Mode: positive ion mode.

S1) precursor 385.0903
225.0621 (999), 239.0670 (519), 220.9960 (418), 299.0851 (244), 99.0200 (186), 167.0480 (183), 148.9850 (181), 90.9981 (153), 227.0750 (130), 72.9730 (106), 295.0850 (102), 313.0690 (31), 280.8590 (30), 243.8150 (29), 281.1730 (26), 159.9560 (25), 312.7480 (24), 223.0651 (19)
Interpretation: Likely siloxane background ion. A better scan would help confirm this. Confidence 0.93. Eluted at 1.9 min.

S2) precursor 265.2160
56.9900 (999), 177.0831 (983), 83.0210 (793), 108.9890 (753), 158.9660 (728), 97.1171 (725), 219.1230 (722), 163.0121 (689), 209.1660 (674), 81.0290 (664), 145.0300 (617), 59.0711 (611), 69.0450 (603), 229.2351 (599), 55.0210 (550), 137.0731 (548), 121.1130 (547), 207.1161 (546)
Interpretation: Unknown. Eluted at 2.0 min.

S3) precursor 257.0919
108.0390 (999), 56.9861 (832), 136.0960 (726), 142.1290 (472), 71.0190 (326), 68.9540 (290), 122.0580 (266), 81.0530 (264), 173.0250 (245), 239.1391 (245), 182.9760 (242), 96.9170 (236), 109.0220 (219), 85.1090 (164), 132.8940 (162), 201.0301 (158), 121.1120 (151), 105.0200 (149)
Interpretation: Unknown. Eluted at 2.0 min.

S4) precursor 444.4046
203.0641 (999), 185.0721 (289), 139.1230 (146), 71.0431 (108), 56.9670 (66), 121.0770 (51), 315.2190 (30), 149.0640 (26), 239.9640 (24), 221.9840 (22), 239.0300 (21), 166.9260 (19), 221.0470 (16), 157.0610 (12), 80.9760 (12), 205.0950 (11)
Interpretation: Ion formula probably C26H54NO4+. A better scan would help confirm this. Much of the strong signal is not assigned to this ion. Eluted at 2.0 min.

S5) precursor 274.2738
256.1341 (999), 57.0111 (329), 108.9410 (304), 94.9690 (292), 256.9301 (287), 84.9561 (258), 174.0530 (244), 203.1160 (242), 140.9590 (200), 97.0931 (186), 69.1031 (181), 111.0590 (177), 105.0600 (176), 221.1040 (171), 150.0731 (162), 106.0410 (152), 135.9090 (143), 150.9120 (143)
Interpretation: Ion formula probably C16H36NO2+. Much of the strong signal is not assigned to this ion. Eluted at 2.0 min.

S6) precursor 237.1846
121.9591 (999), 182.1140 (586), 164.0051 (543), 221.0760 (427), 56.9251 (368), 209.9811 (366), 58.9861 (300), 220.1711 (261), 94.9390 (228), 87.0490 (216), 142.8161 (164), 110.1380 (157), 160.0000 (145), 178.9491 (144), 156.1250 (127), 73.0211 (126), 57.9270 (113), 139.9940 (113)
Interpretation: Ion formula probably C15H25O2+. A better scan would help confirm this. Much of the strong signal is not assigned to this ion. Eluted at 2.0 min.

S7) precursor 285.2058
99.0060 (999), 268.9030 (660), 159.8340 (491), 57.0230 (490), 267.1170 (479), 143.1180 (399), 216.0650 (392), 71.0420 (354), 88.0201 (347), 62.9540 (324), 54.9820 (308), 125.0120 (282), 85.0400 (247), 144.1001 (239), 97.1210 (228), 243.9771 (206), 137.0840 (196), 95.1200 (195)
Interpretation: Unknown. Eluted at 2.0 min.

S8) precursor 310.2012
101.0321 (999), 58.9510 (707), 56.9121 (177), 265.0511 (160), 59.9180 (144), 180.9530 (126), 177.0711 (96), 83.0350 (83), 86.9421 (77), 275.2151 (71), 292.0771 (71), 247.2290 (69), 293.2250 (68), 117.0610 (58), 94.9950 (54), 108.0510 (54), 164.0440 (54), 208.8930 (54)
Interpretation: Ion formula probably C17H28NO4+. A better scan would help confirm this. Much of the strong signal is not assigned to this ion. Eluted at 2.0 min.

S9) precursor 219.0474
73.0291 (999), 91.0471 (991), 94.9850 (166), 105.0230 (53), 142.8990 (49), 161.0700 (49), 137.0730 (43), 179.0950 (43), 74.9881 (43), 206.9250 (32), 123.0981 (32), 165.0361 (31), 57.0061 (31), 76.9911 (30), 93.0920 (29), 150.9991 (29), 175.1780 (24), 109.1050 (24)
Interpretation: Ion formula probably C12H11O2S+. This ion alone may not settle the call. Much of the strong signal is not assigned to this ion. Eluted at 2.0 min.

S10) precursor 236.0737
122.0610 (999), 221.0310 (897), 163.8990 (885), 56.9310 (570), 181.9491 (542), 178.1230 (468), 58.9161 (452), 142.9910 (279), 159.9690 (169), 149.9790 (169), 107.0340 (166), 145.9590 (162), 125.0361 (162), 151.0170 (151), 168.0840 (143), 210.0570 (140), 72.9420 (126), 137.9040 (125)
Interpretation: Ion formula C12H14NO2S+; adduct and structure open. A better scan would help confirm this. Much of the strong signal is not assigned to this ion. Eluted at 2.0 min.

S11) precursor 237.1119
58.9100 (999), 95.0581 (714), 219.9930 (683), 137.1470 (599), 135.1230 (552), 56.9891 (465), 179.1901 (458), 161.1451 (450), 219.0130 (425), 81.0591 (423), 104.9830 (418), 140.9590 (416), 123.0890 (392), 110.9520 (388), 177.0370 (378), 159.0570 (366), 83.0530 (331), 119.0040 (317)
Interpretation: Unassigned. Eluted at 2.0 min.

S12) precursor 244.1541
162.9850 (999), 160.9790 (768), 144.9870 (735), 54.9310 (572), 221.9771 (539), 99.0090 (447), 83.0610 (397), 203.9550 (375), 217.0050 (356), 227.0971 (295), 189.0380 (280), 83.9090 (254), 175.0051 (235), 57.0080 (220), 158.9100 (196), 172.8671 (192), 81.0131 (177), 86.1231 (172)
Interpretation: Ion formula C12H22NO4+; adduct and structure open. A better scan would help confirm this. Much of the strong signal is not assigned to this ion. Eluted at 2.0 min.

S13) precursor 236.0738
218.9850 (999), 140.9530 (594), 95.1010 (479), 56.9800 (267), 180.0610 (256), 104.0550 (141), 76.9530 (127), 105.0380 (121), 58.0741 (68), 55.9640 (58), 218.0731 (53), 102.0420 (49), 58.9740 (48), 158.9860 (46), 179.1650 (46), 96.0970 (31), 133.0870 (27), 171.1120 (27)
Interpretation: Ion formula C12H14NO2S+; adduct and structure open. A better scan would help confirm this. Much of the strong signal is not assigned to this ion. Eluted at 2.0 min.

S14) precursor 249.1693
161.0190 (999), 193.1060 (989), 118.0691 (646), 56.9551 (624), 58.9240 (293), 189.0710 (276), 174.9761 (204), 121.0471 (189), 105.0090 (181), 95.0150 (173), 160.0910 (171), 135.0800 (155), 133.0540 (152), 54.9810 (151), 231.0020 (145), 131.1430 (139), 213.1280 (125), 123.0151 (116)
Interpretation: Precursor loses C4H8 to 193.1060. Eluted at 1.9 min.

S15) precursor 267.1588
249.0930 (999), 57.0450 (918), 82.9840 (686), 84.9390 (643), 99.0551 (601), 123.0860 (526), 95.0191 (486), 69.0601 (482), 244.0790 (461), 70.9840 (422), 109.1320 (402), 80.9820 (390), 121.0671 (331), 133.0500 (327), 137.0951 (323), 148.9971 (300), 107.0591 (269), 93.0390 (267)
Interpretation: Ion formula probably C15H23O4+. Much of the strong signal is not assigned to this ion. Eluted at 2.0 min.

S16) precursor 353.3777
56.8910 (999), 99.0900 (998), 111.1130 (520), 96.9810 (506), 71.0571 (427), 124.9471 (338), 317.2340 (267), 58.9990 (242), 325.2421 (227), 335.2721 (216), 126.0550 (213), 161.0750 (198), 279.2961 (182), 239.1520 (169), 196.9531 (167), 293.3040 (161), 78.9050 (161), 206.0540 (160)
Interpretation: Not annotated. Eluted at 1.9 min.

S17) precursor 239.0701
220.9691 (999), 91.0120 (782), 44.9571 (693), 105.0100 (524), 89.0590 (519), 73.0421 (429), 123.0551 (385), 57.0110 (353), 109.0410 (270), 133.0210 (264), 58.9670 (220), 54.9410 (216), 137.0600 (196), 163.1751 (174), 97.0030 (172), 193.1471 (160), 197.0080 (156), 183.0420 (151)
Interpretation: No annotation. Eluted at 2.0 min.

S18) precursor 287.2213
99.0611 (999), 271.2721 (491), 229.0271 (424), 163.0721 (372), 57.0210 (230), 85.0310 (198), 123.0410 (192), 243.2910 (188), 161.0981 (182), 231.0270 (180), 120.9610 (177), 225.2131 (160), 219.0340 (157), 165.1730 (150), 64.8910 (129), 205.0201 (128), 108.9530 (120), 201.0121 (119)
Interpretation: Ion formula probably C16H31O4+. A better scan would help confirm this. Much of the strong signal is not assigned to this ion. Eluted at 2.0 min.

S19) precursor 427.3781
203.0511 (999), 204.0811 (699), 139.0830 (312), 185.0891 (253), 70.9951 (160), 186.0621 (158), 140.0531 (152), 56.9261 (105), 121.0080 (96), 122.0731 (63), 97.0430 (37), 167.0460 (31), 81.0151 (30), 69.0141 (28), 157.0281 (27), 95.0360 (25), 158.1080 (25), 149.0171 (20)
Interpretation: Ion formula C26H51O4+; adduct and structure open. A better scan would help confirm this. Much of the strong signal is not assigned to this ion. Eluted at 2.0 min.

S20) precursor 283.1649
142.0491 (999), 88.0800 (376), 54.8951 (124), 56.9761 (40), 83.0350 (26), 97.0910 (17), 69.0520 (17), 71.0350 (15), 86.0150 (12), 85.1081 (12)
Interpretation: Ion formula probably C14H23N2O4+. A better scan would help confirm this. Confidence 0.78. Eluted at 2.0 min.
Annotated peaks: m/z 142.0491 C6H8NO3+ (loss of C8H15NO)
Chance of each structure for C7H11NO2 [2M+H]+: 1-morpholin-4-ylprop-2-en-1-one, C=CC(=O)N1CCOCC1, p=0.30 | not listed, p=0.70

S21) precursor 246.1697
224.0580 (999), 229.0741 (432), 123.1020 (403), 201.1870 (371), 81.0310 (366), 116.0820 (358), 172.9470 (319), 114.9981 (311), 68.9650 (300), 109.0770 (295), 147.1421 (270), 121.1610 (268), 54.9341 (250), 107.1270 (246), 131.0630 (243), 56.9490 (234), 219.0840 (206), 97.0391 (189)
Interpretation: Ion formula probably C12H24NO4+. Much of the strong signal is not assigned to this ion. Eluted at 2.0 min.

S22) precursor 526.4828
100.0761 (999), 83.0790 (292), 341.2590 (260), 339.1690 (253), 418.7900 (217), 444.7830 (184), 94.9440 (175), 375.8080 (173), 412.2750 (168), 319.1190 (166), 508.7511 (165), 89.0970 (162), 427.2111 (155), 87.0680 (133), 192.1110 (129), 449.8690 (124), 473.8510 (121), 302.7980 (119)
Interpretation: Ion formula probably C32H64NO4+. Much of the strong signal is not assigned to this ion. Eluted at 2.0 min.

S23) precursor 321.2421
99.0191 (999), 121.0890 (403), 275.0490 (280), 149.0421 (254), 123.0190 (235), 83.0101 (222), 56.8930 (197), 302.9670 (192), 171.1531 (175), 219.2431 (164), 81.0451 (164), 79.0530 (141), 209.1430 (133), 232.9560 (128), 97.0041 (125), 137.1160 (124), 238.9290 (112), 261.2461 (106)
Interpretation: No annotation. Eluted at 2.0 min.

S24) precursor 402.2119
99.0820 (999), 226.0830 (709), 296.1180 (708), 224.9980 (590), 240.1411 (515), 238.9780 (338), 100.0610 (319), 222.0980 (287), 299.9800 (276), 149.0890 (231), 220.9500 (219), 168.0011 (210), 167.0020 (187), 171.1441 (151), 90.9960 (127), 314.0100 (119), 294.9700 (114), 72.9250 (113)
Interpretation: Likely siloxane background ion. A better scan would help confirm this. Confidence 0.93. Eluted at 2.0 min.

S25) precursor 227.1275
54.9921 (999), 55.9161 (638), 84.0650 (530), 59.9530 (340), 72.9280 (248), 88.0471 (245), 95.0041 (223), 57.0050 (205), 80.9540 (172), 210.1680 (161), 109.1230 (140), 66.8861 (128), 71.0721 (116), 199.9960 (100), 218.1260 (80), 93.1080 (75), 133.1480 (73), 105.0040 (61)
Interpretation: Ion formula C12H19O4+; adduct and structure open. A better scan would help confirm this. Much of the strong signal is not assigned to this ion. Eluted at 2.0 min.

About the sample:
Organism: Homo sapiens
Mass spectrometer: Orbitrap Eclipse
Study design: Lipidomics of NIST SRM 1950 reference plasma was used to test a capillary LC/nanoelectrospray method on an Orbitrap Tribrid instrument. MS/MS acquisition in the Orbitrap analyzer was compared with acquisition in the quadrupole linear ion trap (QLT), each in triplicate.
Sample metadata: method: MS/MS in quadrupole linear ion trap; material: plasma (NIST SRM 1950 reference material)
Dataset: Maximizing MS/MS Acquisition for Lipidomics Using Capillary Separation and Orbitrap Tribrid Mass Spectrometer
Tags: lipidomics, nanoLC, tribrid instrument
Repository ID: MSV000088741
